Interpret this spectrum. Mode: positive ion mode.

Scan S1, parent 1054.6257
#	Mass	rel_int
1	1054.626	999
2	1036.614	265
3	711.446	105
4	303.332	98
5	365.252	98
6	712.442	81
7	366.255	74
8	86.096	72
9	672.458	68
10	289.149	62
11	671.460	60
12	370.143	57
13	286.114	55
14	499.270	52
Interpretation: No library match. No formula scored well. Neutral losses: H2O to 1036.614. By mass alone: 86.096 C5H12N+. Often a marker: 86.096 (leucine or isoleucine immonium); isomers are possible. Eluted at 367 s.

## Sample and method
Source: Bacillus subtilis
Instrument: Q Exactive HF
Preparation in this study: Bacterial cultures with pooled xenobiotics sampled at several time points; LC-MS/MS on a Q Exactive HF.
Time: time point 3
Method: Q Exactive HF
Study: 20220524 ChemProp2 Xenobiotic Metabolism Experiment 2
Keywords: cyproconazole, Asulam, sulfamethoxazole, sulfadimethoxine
